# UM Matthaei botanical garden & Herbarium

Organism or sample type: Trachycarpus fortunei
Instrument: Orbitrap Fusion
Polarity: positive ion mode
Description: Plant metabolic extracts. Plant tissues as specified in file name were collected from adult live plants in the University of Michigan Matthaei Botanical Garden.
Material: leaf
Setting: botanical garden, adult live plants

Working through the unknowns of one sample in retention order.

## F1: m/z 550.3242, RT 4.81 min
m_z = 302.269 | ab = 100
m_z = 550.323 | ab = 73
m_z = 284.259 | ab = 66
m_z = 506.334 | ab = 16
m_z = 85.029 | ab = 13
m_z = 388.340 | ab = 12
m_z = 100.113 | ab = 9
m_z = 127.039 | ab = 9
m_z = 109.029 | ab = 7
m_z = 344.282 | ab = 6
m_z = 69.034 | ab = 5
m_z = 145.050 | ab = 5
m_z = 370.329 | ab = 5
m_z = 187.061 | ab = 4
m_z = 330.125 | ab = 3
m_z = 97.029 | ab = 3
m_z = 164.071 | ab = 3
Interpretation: C26H48NO11+; most likely C26H47NO11 as [M+H]+. No structure assigned.
Peak assignments: 550.323 precursor; 506.334 C25H48NO9+; 344.282 C19H38NO4+; 302.269 C17H36NO3+; 284.259 C17H34NO2+; 145.050 C6H9O4+; 127.039 C6H7O3+; 109.029 C6H5O2+; 100.113 C6H14N+; 85.029 C4H5O2+; 69.034 C4H5O+

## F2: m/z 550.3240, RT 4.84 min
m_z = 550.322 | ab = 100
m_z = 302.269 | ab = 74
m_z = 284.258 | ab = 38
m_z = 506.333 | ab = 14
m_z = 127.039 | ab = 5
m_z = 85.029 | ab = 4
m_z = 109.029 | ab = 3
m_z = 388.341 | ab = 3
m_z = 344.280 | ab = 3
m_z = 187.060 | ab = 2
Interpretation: C26H48NO11+; most likely C26H47NO11 as [M+H]+. No structure assigned.
Peak assignments: 550.322 precursor; 506.333 C25H48NO9+; 388.341 C22H46NO4+; 344.280 C19H38NO4+; 302.269 C17H36NO3+; 284.258 C17H34NO2+; 127.039 C6H7O3+; 109.029 C6H5O2+; 85.029 C4H5O2+

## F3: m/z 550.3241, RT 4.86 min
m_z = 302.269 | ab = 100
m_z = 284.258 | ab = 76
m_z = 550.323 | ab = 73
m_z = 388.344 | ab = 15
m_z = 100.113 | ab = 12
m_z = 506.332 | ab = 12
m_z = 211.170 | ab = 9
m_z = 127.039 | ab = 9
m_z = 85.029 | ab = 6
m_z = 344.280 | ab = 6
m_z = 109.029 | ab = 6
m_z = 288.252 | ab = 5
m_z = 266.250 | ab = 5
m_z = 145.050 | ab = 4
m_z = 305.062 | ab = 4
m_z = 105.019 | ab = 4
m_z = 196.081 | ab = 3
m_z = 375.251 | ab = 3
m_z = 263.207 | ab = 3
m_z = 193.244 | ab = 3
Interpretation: C26H48NO11+; most likely C26H47NO11 as [M+H]+. No structure assigned.
Peak assignments: 550.323 precursor; 506.332 C25H48NO9+; 388.344 C22H46NO4+; 344.280 C19H38NO4+; 302.269 C17H36NO3+; 284.258 C17H34NO2+; 211.170 C13H23O2+; 145.050 C6H9O4+; 127.039 C6H7O3+; 109.029 C6H5O2+; 100.113 C6H14N+; 85.029 C4H5O2+

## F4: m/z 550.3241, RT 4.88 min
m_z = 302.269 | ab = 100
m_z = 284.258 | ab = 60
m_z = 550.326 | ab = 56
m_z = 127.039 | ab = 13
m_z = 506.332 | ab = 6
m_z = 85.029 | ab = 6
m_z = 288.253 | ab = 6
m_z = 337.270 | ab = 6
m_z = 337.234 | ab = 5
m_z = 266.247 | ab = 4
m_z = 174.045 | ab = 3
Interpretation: C26H48NO11+; most likely C26H47NO11 as [M+H]+. No structure assigned.
Peak assignments: 550.326 precursor; 506.332 C25H48NO9+; 302.269 C17H36NO3+; 288.253 C16H34NO3+; 284.258 C17H34NO2+; 266.247 C17H32NO+; 127.039 C6H7O3+; 85.029 C4H5O2+

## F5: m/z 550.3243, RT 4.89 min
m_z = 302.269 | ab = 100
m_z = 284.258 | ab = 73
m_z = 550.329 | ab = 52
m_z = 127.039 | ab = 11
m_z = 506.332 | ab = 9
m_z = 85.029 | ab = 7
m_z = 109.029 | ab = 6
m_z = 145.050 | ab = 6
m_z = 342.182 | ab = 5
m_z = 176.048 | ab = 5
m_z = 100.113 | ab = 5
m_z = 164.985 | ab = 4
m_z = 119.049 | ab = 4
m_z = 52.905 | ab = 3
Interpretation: Small ions: 127.039 C6H7O3+, 109.029 C6H5O2+, 85.029 C4H5O2+.

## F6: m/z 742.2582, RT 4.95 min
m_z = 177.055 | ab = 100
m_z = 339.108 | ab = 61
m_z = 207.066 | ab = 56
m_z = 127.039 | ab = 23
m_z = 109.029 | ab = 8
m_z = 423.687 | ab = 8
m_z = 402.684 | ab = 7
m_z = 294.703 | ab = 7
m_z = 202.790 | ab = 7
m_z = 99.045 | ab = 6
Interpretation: [M+NH4]+ of C33H40O18; a weak lead is COc1cc(C=CC(=O)OC2C(O)C(CO)OC(OC3(CO)OC(COC(=O)C=Cc4cc(OC)c(O)c(OC)c4)C(O)C3O)C2O)ccc1O or something close to it. Likely class: Cinnamic acids and derivatives.
Peak assignments: 339.108 C16H19O8+; 207.066 C11H11O4+; 177.055 C10H9O3+; 127.039 C6H7O3+; 109.029 C6H5O2+; 99.045 C5H7O2+

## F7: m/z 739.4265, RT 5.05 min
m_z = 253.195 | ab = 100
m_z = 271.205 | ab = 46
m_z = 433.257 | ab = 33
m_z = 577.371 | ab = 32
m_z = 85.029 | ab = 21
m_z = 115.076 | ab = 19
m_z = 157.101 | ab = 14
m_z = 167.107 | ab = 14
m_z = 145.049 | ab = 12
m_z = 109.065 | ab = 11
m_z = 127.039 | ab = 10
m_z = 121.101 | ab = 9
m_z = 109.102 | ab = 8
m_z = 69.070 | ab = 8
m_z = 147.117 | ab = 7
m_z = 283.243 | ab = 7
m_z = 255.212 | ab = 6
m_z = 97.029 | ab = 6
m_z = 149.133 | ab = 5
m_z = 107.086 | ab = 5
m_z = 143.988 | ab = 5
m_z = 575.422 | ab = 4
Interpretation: C39H63O13+; most likely C39H62O13 as [M+H]+. No structure assigned. Likely class: Steroids and steroid derivatives.
Peak assignments: 433.257 C25H37O6+; 283.243 C21H31+; 271.205 C19H27O+; 255.212 C19H27+; 253.195 C19H25+; 167.107 C10H15O2+; 157.101 C12H13+; 149.133 C11H17+; 147.117 C11H15+; 145.049 C6H9O4+; 127.039 C6H7O3+; 121.101 C9H13+; 115.076 C6H11O2+; 109.102 C8H13+; 109.065 C7H9O+; 107.086 C8H11+; 97.029 C5H5O2+; 85.029 C4H5O2+; 69.070 C5H9+
Possible structures (probability): Funkioside C, CC1CCC2(OC1)OC1CC3C4CC=C5CC(OC6OC(CO)C(OC7OC(CO)C(O)C(O)C7O)C(O)C6O)CCC5(C)C4CCC3(C)C1C2C as [M+H]+ (9%); CC(CCC1(O)OC2CC3C4CC=C5CC(OC6OC(CO)C(O)C(O)C6O)CCC5(C)C4CCC3(C)C2C1C)COC1OC(CO)C(O)C(O)C1O as [M+H-H2O]+ (8%); Melongoside F, CC1CCC2(OC1)OC1CC3C4CC=C5CC(OC6OC(CO)C(O)C(O)C6OC6OC(CO)C(O)C(O)C6O)CCC5(C)C4CCC3(C)C1C2C as [M+H]+ (5%); not listed (78%)

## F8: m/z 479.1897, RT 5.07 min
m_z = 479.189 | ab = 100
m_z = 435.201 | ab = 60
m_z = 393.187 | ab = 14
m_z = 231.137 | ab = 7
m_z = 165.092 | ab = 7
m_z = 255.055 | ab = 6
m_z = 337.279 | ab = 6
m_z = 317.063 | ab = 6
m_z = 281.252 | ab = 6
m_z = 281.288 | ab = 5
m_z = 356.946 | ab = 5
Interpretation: C22H32NaO10+; most likely C22H32O10 as [M+Na]+. No structure assigned.
Peak assignments: 479.189 precursor; 435.201 C21H32NaO8+; 393.187 C19H30NaO7+; 317.063 C14H14NaO7+; 165.092 C10H13O2+
Possible structures for C22H32O10 [M+Na]+ (probability): CC1=CC(=O)CC(C)(C)C1C=CC(C)OC1OC(COC(=O)CC(=O)O)C(O)C(O)C1O (in silico) (16%); not listed (84%)

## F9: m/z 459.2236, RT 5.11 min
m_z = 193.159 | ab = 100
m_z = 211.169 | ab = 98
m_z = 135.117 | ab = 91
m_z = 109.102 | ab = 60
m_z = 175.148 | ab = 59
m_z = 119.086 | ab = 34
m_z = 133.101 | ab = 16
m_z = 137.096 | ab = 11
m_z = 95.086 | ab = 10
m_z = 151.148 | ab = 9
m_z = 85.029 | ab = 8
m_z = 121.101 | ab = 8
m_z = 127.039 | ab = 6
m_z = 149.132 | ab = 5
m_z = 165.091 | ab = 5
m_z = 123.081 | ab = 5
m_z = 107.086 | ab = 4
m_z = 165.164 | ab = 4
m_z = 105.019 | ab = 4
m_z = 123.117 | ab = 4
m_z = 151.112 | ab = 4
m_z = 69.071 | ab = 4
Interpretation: [M+H]+ of C22H34O10; a weak lead is CC1=CC(=O)CC(C)(C)C1CCC(C)OC1OC(COC(=O)CC(=O)O)C(O)C(O)C1O or something close to it. Likely class: Fatty Acyls.
Peak assignments: 211.169 C13H23O2+; 193.159 C13H21O+; 175.148 C13H19+; 165.091 C10H13O2+; 151.148 C11H19+; 149.132 C11H17+; 137.096 C9H13O+; 135.117 C10H15+; 133.101 C10H13+; 127.039 C6H7O3+; 123.081 C8H11O+; 121.101 C9H13+; 119.086 C9H11+; 109.102 C8H13+; 107.086 C8H11+; 95.086 C7H11+; 85.029 C4H5O2+
Possible structures for C22H34O10 [M+H]+ (probability): CC1=CC(=O)CC(C)(C)C1CCC(C)OC1OC(COC(=O)CC(=O)O)C(O)C(O)C1O (70%); not listed (30%)

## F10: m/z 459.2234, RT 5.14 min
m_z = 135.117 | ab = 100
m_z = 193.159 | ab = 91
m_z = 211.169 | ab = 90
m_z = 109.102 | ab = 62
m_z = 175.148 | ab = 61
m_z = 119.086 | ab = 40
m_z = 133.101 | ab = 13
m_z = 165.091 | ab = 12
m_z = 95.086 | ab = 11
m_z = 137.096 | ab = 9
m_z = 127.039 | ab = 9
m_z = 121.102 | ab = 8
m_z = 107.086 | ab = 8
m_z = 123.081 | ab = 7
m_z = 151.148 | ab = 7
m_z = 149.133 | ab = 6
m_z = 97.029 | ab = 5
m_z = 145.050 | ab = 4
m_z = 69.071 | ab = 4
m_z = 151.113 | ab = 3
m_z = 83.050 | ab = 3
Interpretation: [M+H]+ of C22H34O10; a weak lead is CC1=CC(=O)CC(C)(C)C1CCC(C)OC1OC(COC(=O)CC(=O)O)C(O)C(O)C1O or something close to it.
Peak assignments: 211.169 C13H23O2+; 193.159 C13H21O+; 175.148 C13H19+; 165.091 C10H13O2+; 151.148 C11H19+; 149.133 C11H17+; 145.050 C6H9O4+; 137.096 C9H13O+; 135.117 C10H15+; 133.101 C10H13+; 127.039 C6H7O3+; 123.081 C8H11O+; 121.102 C9H13+; 119.086 C9H11+; 109.102 C8H13+; 107.086 C8H11+; 97.029 C5H5O2+; 95.086 C7H11+
Possible structures for C22H34O10 [M+H]+ (probability): CC1=CC(=O)CC(C)(C)C1CCC(C)OC1OC(COC(=O)CC(=O)O)C(O)C(O)C1O (70%); not listed (30%)

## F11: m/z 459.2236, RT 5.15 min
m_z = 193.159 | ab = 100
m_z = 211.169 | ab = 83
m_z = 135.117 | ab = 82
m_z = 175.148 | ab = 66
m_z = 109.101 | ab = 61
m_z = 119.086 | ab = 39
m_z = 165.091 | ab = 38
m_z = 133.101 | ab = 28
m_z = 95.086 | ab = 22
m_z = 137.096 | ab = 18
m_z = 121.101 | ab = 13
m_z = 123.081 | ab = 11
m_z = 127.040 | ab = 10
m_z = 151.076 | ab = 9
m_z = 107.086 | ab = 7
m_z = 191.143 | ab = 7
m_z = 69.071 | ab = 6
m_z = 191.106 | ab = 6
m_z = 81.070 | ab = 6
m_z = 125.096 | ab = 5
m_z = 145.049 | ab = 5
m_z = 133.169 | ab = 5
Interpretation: [M+H]+ of C22H34O10; a weak lead is CC1=CC(=O)CC(C)(C)C1CCC(C)OC1OC(COC(=O)CC(=O)O)C(O)C(O)C1O or something close to it.
Peak assignments: 211.169 C13H23O2+; 193.159 C13H21O+; 191.143 C13H19O+; 191.106 C12H15O2+; 175.148 C13H19+; 165.091 C10H13O2+; 151.076 C9H11O2+; 145.049 C6H9O4+; 137.096 C9H13O+; 135.117 C10H15+; 133.101 C10H13+; 127.040 C6H7O3+; 125.096 C8H13O+; 123.081 C8H11O+; 121.101 C9H13+; 119.086 C9H11+; 109.101 C8H13+; 107.086 C8H11+; 95.086 C7H11+; 81.070 C6H9+; 69.071 C5H9+
Possible structures for C22H34O10 [M+H]+ (probability): CC1=CC(=O)CC(C)(C)C1CCC(C)OC1OC(COC(=O)CC(=O)O)C(O)C(O)C1O (68%); not listed (32%)

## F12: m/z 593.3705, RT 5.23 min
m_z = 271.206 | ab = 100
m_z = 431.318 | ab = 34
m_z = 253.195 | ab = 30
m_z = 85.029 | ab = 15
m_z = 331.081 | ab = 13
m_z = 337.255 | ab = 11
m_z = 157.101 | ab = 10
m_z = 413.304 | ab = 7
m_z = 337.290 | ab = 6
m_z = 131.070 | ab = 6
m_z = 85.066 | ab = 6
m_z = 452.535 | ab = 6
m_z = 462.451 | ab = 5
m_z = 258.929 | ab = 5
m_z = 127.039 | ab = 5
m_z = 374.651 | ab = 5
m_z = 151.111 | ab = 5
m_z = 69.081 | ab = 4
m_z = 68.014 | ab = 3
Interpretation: C33H53O9+; most likely C33H52O9 as [M+H]+. No structure assigned.
Peak assignments: 431.318 C27H43O4+; 413.304 C27H41O3+; 337.290 C25H37+; 271.206 C19H27O+; 253.195 C19H25+; 157.101 C12H13+; 131.070 C6H11O3+; 127.039 C6H7O3+; 85.066 C5H9O+; 85.029 C4H5O2+
Possible structures for C33H52O9 [M+H]+ (probability): nuatigenin 3-glucopyranoside, CC1C2C(CC3C4CC=C5CC(OC6OC(CO)C(O)C(O)C6O)CCC5(C)C4CCC32C)OC12CCC(C)(CO)O2 (7%); CC1C2C(CC3C4CC=C5CC(O)CCC5(C)C4CCC32C)OC12CCC(C)(COC1OC(CO)C(O)C(O)C1O)O2 (3%); not listed (90%)

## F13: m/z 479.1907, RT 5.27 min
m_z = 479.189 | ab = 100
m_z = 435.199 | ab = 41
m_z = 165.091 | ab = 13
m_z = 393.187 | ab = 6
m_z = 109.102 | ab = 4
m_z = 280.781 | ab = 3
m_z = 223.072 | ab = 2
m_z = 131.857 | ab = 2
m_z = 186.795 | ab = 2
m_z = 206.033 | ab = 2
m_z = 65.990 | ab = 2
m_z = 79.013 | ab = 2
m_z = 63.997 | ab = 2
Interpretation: C22H32NaO10+; most likely C22H32O10 as [M+Na]+. No structure assigned. A better scan would help confirm this.
Peak assignments: 479.189 precursor; 435.199 C21H32NaO8+; 393.187 C19H30NaO7+; 165.091 C10H13O2+; 109.102 C8H13+
Possible structures for C22H32O10 [M+Na]+ (probability): CC1=CC(=O)CC(C)(C)C1C=CC(C)OC1OC(COC(=O)CC(=O)O)C(O)C(O)C1O (in silico) (12%); not listed (88%)

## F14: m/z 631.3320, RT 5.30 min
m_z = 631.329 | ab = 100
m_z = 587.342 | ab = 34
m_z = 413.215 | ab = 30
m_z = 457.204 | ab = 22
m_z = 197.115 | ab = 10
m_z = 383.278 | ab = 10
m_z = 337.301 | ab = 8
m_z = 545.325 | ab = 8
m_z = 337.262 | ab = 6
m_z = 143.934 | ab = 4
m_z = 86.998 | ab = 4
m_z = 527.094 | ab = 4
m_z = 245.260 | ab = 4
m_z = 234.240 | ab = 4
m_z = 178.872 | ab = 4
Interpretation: C29H52NaO13+; most likely C29H52O13 as [M+Na]+. No structure assigned.
Peak assignments: 631.329 precursor; 587.342 C28H52NaO11+; 457.204 C20H34NaO10+; 413.215 C19H34NaO8+; 197.115 C9H18NaO3+

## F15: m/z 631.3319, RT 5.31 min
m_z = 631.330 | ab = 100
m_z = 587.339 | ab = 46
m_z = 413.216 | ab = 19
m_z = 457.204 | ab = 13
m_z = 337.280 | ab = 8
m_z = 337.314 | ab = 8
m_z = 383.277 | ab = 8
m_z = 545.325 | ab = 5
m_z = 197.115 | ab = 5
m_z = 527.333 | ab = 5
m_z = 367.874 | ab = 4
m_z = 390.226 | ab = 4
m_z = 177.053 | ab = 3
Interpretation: C29H52NaO13+; most likely C29H52O13 as [M+Na]+. No structure assigned.
Peak assignments: 631.330 precursor; 587.339 C28H52NaO11+; 457.204 C20H34NaO10+; 383.277 C20H40NaO5+; 197.115 C9H18NaO3+; 177.053 C8H10NaO3+

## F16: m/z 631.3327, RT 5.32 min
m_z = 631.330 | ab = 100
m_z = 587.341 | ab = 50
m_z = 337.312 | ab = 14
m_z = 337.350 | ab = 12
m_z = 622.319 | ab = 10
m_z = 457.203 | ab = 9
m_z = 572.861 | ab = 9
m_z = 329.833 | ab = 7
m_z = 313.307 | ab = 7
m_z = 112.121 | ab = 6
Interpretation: C29H52NaO13+; most likely C29H52O13 as [M+Na]+. No structure assigned. A better scan would help confirm this.
Peak assignments: 631.330 precursor; 587.341 C28H52NaO11+; 337.312 C22H41O2+

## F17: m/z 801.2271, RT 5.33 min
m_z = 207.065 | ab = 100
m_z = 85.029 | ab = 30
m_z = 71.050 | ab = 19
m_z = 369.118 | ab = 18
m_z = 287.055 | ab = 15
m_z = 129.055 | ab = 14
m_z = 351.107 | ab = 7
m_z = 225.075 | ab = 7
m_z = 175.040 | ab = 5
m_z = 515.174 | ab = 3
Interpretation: [M+H]+ of C38H40O19; a weak lead is COc1cc(C=CC(=O)OC2C(Oc3c(-c4ccc(O)cc4)oc4cc(O)cc(O)c4c3=O)OC(COC3OC(C)C(O)C(O)C3O)C(O)C2O)cc(OC)c1O or something close to it. Likely class: Flavonoids.
Peak assignments: 369.118 C17H21O9+; 351.107 C17H19O8+; 287.055 C15H11O6+; 225.075 C11H13O5+; 207.065 C11H11O4+; 175.040 C10H7O3+; 129.055 C6H9O3+; 85.029 C4H5O2+; 71.050 C4H7O+
Possible structures for C38H40O19 [M+H]+ (probability): COc1cc(C=CC(=O)OC2C(Oc3c(-c4ccc(O)cc4)oc4cc(O)cc(O)c4c3=O)OC(COC3OC(C)C(O)C(O)C3O)C(O)C2O)cc(OC)c1O (35%); COc1cc(C=CC(=O)OCC2OC(Oc3c(-c4ccc(O)cc4)oc4cc(OC5OC(C)C(O)C(O)C5O)cc(O)c4c3=O)C(O)C(O)C2O)cc(OC)c1O (5%); not listed (60%)

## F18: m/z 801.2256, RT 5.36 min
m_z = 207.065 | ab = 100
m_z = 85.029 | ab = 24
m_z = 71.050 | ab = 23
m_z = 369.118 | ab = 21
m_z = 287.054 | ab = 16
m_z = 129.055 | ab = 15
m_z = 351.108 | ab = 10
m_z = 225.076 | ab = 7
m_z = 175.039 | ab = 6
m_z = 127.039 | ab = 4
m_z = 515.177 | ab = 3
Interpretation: [M+H]+ of C38H40O19; a weak lead is COc1cc(C=CC(=O)OC2C(Oc3c(-c4ccc(O)cc4)oc4cc(O)cc(O)c4c3=O)OC(COC3OC(C)C(O)C(O)C3O)C(O)C2O)cc(OC)c1O or something close to it. Likely class: Flavonoids.
Peak assignments: 369.118 C17H21O9+; 351.108 C17H19O8+; 287.054 C15H11O6+; 225.076 C11H13O5+; 207.065 C11H11O4+; 175.039 C10H7O3+; 129.055 C6H9O3+; 85.029 C4H5O2+; 71.050 C4H7O+
Possible structures for C38H40O19 [M+H]+ (probability): COc1cc(C=CC(=O)OC2C(Oc3c(-c4ccc(O)cc4)oc4cc(O)cc(O)c4c3=O)OC(COC3OC(C)C(O)C(O)C3O)C(O)C2O)cc(OC)c1O (35%); COc1cc(C=CC(=O)OCC2OC(Oc3c(-c4ccc(O)cc4)oc4cc(OC5OC(C)C(O)C(O)C5O)cc(O)c4c3=O)C(O)C(O)C2O)cc(OC)c1O (5%); not listed (60%)

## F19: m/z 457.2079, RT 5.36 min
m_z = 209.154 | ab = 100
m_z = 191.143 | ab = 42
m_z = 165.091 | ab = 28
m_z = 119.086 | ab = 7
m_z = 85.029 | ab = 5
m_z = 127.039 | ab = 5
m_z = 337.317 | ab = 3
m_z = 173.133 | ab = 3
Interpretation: C22H33O10+; most likely C22H32O10 as [M+H]+. No structure assigned.
Peak assignments: 209.154 C13H21O2+; 191.143 C13H19O+; 165.091 C10H13O2+; 127.039 C6H7O3+; 119.086 C9H11+; 85.029 C4H5O2+
Possible structures for C22H32O10 [M+H]+ (probability): CC1=CC(=O)CC(C)(C)C1C=CC(C)OC1OC(COC(=O)CC(=O)O)C(O)C(O)C1O (in silico) (14%); not listed (86%)

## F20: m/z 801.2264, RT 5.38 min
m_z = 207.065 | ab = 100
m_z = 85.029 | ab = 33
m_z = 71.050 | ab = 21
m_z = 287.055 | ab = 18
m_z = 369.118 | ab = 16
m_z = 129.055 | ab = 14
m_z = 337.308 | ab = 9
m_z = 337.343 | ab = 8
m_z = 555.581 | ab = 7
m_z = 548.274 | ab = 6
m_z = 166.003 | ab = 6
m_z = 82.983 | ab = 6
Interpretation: [M+H]+ of C38H40O19; a weak lead is COc1cc(C=CC(=O)OC2C(Oc3c(-c4ccc(O)cc4)oc4cc(O)cc(O)c4c3=O)OC(COC3OC(C)C(O)C(O)C3O)C(O)C2O)cc(OC)c1O or something close to it. Likely class: Flavonoids.
Peak assignments: 369.118 C17H21O9+; 287.055 C15H11O6+; 207.065 C11H11O4+; 129.055 C6H9O3+; 85.029 C4H5O2+; 71.050 C4H7O+
Possible structures for C38H40O19 [M+H]+ (probability): COc1cc(C=CC(=O)OC2C(Oc3c(-c4ccc(O)cc4)oc4cc(O)cc(O)c4c3=O)OC(COC3OC(C)C(O)C(O)C3O)C(O)C2O)cc(OC)c1O (35%); COc1cc(C=CC(=O)OCC2OC(Oc3c(-c4ccc(O)cc4)oc4cc(OC5OC(C)C(O)C(O)C5O)cc(O)c4c3=O)C(O)C(O)C2O)cc(OC)c1O (5%); not listed (60%)

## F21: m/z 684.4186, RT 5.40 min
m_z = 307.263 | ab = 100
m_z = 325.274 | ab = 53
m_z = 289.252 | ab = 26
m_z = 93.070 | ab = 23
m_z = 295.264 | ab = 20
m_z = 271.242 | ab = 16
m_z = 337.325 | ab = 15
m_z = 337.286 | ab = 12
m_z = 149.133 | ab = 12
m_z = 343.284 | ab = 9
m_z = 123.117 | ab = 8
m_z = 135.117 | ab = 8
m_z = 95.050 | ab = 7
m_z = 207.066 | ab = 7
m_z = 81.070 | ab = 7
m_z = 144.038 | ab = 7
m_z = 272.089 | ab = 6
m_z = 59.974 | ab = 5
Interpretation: Best ion formula, uncertain: C32H62NO14+.
Peak assignments: 343.284 C20H39O4+; 325.274 C20H37O3+; 307.263 C20H35O2+; 295.264 C19H35O2+; 289.252 C20H33O+; 271.242 C20H31+; 207.066 C11H11O4+; 149.133 C11H17+; 135.117 C10H15+; 123.117 C9H15+; 95.050 C6H7O+; 93.070 C7H9+; 81.070 C6H9+

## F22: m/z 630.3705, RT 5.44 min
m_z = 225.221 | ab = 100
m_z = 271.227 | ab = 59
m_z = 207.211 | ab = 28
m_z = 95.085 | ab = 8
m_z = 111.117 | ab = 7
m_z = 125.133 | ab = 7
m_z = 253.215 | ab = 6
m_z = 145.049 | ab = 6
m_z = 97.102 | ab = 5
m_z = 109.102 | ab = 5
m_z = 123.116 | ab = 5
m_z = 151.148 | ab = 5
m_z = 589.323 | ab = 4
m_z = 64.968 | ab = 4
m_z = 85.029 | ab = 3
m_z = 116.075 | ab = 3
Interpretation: Tentative formulas, best first: C28H56NO14+, score 0.65. If right, neutral C28H52O14, [M+NH4]+. Assuming C28H56NO14+: fragment formulas: 271.227 C16H31O3+, 253.215 C16H29O2+, 225.221 C15H29O+, 207.211 C15H27+, 151.148 C11H19+, 145.049 C6H9O4+, 125.133 C9H17+, 123.116 C9H15+, 111.117 C8H15+, 109.102 C8H13+, 97.102 C7H13+, 95.085 C7H11+.
